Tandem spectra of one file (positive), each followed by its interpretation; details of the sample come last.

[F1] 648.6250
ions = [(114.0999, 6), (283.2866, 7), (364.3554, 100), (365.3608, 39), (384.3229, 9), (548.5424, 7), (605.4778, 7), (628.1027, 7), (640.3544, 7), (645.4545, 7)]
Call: Best ion formula, uncertain: C42H82NO3+. A better scan would help confirm this. Estimated probability 0.78. RT = 11.7 min.
Peak assignments: m/z 364.3554 C24H46NO+ | m/z 548.5424 C36H70NO2+ loss of C6H12O

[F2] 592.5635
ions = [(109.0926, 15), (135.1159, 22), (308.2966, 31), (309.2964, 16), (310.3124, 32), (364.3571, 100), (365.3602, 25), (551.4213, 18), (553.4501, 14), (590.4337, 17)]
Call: Best ion formula, uncertain: C38H74NO3+. RT = 11.2 min

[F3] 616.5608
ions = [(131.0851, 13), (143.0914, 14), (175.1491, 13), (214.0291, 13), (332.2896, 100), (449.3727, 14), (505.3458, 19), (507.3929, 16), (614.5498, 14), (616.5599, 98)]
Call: Fragments with one fitting formula: 143.0914 C5H11N4O+, 131.0851 C10H11+. Formula: undetermined. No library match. RT = 10.3 min

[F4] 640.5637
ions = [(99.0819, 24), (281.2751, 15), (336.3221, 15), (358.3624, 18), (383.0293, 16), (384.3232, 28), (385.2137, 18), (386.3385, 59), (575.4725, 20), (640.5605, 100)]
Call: Formula: undetermined. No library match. RT = 11.6 min

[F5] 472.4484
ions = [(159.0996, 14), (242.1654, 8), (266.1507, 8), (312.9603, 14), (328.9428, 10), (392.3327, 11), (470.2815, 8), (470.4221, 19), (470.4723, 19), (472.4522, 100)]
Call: Best ion formula, uncertain: C30H59NNaO+. This ion alone may not settle the call. RT = 10.6 min

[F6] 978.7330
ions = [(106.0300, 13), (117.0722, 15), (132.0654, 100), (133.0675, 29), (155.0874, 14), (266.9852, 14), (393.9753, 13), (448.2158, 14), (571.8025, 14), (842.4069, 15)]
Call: Fragments with one fitting formula: 132.0654 C5H10NO3+. Formula: undetermined. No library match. RT = 12.3 min

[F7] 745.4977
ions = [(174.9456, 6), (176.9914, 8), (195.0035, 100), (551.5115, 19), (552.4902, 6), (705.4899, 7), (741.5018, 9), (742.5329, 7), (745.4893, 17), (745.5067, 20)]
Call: Best ion formula, uncertain: C38H75NaO10P+. RT = 12.0 min.
Peak assignments: m/z 176.9914 C3H7NaO5P+ | m/z 745.4893 C38H75NaO10P+ (precursor)

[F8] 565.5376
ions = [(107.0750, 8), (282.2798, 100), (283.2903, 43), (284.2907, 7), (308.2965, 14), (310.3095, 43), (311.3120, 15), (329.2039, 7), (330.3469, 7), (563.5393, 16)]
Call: Best ion formula, uncertain: C36H70NO3+. The selected precursor is its M+1 isotope peak. Estimated probability 0.75. RT = 11.0 min

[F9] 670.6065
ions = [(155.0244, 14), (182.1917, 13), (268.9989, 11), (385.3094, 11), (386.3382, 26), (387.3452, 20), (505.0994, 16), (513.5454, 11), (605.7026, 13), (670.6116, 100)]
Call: Best ion formula, uncertain: C42H81NNaO3+. This ion alone may not settle the call. RT = 11.1 min

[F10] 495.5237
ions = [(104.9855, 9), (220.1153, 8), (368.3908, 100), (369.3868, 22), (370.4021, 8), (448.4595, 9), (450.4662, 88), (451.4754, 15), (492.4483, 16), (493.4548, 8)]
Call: Neutral losses: C2H7N to 450.4662. Ranked ion formulas (unconfirmed): C32H67N2O+, score 0.22. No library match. RT = 10.6 min

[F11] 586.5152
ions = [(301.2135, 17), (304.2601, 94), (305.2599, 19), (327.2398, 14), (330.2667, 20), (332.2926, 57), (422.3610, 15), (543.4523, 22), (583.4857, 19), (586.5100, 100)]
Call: Best ion formula, uncertain: C36H69NNaO3+. This ion alone may not settle the call. RT = 11.0 min

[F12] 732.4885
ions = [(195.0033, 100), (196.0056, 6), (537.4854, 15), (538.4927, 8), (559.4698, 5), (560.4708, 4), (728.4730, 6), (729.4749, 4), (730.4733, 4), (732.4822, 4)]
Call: Best ion formula, uncertain: C37H73NaO10P+. RT = 12.2 min

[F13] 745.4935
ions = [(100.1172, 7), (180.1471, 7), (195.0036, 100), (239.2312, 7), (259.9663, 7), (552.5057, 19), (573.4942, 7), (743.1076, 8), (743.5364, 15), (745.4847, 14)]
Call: Best ion formula, uncertain: C38H75NaO10P+. RT = 10.8 min

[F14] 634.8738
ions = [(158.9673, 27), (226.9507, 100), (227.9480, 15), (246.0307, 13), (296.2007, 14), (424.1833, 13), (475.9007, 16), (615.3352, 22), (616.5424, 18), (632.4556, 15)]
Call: Reads as inorganic or metal-containing ion. A better scan would help confirm this. Estimated probability 0.78. RT = 12.3 min

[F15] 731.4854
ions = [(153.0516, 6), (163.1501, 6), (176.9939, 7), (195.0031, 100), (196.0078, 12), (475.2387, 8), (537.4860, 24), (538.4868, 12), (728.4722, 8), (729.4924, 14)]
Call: Likely formula C37H73O10P ([M+Na]+, ion C37H73NaO10P+). Likely class: Glycerophospholipids. Estimated probability 0.74. RT = 11.6 min.
Peak assignments: m/z 153.0516 C6H10NaO3+ | m/z 195.0031 C3H9NaO6P+ | m/z 475.2387 C21H41NaO8P+

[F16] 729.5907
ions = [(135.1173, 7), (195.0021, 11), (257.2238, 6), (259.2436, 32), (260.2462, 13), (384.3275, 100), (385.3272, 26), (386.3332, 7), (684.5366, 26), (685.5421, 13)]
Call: Neutral losses: C2H7N to 684.5366. Fragments with one fitting formula: 135.1173 C10H15+. Ranked ion formulas (unconfirmed): C41H82N2O6P+, score 0.11. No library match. RT = 10.2 min

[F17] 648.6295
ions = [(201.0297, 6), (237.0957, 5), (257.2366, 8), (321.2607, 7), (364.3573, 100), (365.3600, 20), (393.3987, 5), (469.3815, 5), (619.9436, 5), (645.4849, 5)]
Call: Best ion formula, uncertain: C42H82NO3+. Likely class: Sphingolipids. Estimated probability 0.75. RT = 11.1 min.
Peak assignments: m/z 364.3573 C24H46NO+

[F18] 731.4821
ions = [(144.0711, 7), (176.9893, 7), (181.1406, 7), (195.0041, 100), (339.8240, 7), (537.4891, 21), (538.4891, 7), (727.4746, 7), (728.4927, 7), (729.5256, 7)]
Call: Best ion formula, uncertain: C37H73NaO10P+. RT = 12.3 min.
Peak assignments: m/z 537.4891 C34H65O4+ loss of C3H8NaO6P

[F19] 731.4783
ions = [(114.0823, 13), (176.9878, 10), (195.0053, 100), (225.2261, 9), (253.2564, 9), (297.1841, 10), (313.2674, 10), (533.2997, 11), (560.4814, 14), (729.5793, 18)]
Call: Best ion formula, uncertain: C37H73NaO10P+. RT = 10.9 min

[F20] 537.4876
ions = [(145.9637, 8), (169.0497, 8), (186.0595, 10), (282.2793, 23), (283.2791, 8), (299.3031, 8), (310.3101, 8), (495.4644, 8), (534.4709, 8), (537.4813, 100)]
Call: Best ion formula, uncertain: C34H65O4+. RT = 11.1 min

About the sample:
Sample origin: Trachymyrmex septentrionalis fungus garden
Instrument: maXis
Preparation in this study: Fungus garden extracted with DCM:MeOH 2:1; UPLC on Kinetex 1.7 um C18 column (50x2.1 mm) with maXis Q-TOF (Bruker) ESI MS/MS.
Extract: DCM:MeOH 2:1
Material: fungus garden
Method: C18 UHPLC, maXis Q-TOF ESI
Project: 20180213 NSF FGA metadata MassIVE
Keywords: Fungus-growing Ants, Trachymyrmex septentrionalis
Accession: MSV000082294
